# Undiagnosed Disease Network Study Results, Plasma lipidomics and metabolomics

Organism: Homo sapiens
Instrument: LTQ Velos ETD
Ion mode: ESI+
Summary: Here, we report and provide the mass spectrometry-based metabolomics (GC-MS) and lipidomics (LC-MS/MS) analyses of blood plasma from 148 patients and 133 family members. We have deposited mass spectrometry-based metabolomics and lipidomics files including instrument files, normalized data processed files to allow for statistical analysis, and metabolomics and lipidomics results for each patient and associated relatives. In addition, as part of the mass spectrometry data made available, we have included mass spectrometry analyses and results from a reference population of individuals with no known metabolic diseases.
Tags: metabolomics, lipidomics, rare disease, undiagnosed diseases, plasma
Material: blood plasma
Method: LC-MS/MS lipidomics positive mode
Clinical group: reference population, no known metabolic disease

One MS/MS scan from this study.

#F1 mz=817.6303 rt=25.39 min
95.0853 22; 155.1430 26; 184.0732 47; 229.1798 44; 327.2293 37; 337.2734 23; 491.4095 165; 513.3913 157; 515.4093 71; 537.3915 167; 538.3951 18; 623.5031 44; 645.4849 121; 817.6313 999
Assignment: Tentative composition C51H86NaO6+.
Assigned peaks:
- m/z 817.6313 C51H86NaO6+ (precursor)
- m/z 645.4849 C41H66NaO4+ (loss of C10H20O2)
- m/z 515.4093 C33H55O4+
- m/z 491.4095 C31H55O4+
- m/z 337.2734 C21H37O3+
- m/z 327.2293 C20H32NaO2+
- m/z 229.1798 C13H25O3+
- m/z 184.0732 C9H12O4+•
- m/z 155.1430 C10H19O+
- m/z 95.0853 C7H11+
